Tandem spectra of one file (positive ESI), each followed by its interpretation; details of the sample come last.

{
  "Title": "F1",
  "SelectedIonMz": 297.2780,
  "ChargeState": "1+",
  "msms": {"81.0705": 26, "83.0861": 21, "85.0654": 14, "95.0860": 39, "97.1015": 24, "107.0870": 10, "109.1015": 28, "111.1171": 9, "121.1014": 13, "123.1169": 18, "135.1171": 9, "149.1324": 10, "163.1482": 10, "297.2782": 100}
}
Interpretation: C19H37O2+; most likely C19H36O2 as [M+H]+. No structure assigned. It comes off at 4.2 min.
Peak assignments: 297.2782 precursor; 163.1482 C12H19+; 149.1324 C11H17+; 135.1171 C10H15+; 123.1169 C9H15+; 121.1014 C9H13+; 111.1171 C8H15+; 109.1015 C8H13+; 97.1015 C7H13+; 95.0860 C7H11+; 85.0654 C5H9O+; 83.0861 C6H11+; 81.0705 C6H9+

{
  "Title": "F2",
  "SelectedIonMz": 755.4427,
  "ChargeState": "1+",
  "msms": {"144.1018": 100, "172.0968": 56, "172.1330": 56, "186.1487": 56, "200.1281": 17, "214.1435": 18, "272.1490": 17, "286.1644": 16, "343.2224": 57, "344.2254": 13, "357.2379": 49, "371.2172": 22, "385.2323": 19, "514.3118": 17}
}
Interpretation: Fragments with one fitting formula: 172.1330 C9H18NO2+, 172.0968 C8H14NO3+, 144.1018 C7H14NO2+. It comes off at 4.5 min.

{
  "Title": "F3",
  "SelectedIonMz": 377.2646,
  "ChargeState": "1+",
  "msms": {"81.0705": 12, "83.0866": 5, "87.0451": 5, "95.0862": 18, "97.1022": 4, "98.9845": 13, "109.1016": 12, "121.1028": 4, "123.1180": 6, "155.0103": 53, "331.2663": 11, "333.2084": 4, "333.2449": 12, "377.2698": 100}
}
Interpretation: Fragments with one fitting formula: 109.1016 C8H13+, 95.0862 C7H11+, 81.0705 C6H9+. It comes off at 4.0 min.

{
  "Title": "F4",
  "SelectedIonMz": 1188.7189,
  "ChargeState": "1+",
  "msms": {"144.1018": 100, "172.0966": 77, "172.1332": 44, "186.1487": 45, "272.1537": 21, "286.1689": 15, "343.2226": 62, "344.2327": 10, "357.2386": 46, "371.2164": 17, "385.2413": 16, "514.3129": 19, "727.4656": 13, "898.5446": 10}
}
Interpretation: Ion formula probably C57H102N7O19+. It comes off at 4.3 min.
Peak assignments: 385.2413 C13H33N6O7+; 344.2327 C20H30N3O2+; 343.2226 C17H31N2O5+; 186.1487 C10H20NO2+; 172.1332 C9H18NO2+; 172.0966 C8H14NO3+; 144.1018 C7H14NO2+

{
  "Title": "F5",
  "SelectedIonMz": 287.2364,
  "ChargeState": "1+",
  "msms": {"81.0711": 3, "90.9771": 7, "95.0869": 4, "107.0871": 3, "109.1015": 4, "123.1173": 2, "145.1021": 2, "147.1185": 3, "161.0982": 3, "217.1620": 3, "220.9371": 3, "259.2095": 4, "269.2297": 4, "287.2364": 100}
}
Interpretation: C20H31O+; most likely C20H30O as [M+H]+. No structure assigned. It comes off at 4.1 min.

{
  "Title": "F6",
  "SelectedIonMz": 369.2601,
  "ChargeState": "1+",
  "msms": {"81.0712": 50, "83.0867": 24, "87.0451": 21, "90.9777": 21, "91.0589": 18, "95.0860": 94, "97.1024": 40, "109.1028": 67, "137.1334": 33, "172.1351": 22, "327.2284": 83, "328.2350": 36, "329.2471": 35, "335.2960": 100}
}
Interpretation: Fragments with one fitting formula: 95.0860 C7H11+. It comes off at 4.2 min.

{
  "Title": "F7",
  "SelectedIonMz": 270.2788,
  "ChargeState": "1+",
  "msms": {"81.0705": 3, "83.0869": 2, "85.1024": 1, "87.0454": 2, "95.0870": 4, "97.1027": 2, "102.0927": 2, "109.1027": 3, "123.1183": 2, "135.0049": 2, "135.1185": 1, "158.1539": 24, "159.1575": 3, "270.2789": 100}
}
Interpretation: Fragments with one fitting formula: 158.1539 C9H20NO+. Formula candidates: C17H36NO+, score 0.09. It comes off at 4.2 min.

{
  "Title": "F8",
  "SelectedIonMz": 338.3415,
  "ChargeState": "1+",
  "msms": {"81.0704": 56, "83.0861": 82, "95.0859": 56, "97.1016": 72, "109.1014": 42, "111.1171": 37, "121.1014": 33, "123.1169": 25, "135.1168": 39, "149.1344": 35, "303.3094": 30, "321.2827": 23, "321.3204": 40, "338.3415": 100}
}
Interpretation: C22H44NO+; most likely C22H43NO as [M+H]+. No structure assigned. Class: Fatty Acyls. It comes off at 4.1 min.
Peak assignments: 338.3415 precursor; 135.1168 C10H15+; 123.1169 C9H15+; 121.1014 C9H13+; 111.1171 C8H15+; 109.1014 C8H13+; 97.1016 C7H13+; 95.0859 C7H11+; 83.0861 C6H11+; 81.0704 C6H9+

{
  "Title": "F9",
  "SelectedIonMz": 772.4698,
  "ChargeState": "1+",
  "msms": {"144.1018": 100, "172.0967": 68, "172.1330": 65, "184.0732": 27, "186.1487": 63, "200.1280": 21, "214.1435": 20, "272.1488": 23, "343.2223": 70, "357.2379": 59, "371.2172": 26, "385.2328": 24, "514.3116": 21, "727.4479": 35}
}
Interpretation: Losses from the precursor: CH3NO to 727.4479. Fragments with one fitting formula: 172.0967 C8H14NO3+, 144.1018 C7H14NO2+. It comes off at 4.5 min.

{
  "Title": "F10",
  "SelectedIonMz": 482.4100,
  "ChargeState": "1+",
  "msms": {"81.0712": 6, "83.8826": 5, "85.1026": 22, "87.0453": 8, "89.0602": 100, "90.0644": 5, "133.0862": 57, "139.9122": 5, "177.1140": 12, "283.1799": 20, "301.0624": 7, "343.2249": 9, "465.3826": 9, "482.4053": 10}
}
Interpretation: Fragments with one fitting formula: 133.0862 C6H13O3+, 89.0602 C4H9O2+. Commonly read as 133.0862 (polyethylene glycol unit), 89.0602 (polyethylene glycol unit), though other structures fit. It comes off at 4.0 min.

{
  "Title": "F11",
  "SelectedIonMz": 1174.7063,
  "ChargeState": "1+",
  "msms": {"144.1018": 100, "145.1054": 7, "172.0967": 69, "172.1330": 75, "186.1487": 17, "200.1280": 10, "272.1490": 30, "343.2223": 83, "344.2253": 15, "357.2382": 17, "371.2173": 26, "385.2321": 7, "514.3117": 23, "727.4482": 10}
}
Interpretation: Fragments with one fitting formula: 172.1330 C9H18NO2+, 172.0967 C8H14NO3+, 144.1018 C7H14NO2+. It comes off at 4.1 min.

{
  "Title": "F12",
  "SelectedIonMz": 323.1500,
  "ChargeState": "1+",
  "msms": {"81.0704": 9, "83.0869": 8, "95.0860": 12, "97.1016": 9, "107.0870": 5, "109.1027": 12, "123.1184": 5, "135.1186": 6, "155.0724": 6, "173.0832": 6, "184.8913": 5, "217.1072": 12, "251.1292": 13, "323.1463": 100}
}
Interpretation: Fragments with one fitting formula: 97.1016 C7H13+, 95.0860 C7H11+, 81.0704 C6H9+. It comes off at 4.2 min.

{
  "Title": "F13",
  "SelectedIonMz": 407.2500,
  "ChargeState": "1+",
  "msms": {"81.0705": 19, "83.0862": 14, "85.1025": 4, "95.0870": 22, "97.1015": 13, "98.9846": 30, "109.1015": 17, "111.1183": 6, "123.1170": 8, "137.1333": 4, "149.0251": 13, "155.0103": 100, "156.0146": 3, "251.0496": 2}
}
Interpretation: Fragments with one fitting formula: 123.1170 C9H15+, 109.1015 C8H13+, 97.1015 C7H13+, 83.0862 C6H11+, 81.0705 C6H9+. It comes off at 3.9 min.

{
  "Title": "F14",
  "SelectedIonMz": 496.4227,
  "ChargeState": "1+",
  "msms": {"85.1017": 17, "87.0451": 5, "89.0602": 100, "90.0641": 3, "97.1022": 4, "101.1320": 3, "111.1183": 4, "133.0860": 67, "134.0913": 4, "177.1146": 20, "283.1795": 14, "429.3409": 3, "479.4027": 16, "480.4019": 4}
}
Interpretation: Fragments with one fitting formula: 133.0860 C6H13O3+, 89.0602 C4H9O2+, 85.1017 C6H13+. Commonly read as 133.0860 (polyethylene glycol unit), 89.0602 (polyethylene glycol unit), though other structures fit. It comes off at 4.3 min.

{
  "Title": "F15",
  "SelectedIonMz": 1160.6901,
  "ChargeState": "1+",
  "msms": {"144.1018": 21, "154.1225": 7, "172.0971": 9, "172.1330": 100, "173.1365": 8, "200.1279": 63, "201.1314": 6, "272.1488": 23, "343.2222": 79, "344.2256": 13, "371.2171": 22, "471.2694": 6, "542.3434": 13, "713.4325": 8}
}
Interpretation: Fragments with one fitting formula: 172.1330 C9H18NO2+, 172.0971 C8H14NO3+, 154.1225 C9H16NO+, 144.1018 C7H14NO2+. It comes off at 4.0 min.

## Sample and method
Organism or sample type: Rothia sp.
Instrument: Q-Exactive
Preparation in this study: Methanol extracts of Rothia isolates analysed by non-targeted LC-MS/MS on a Q-Exactive.
Extract: methanol
Strain: isolate 4
Project: Rothia Isolates
Keywords: Metabolic profile, Rothia, Valinomycin, non-targeted LC-MS/MS
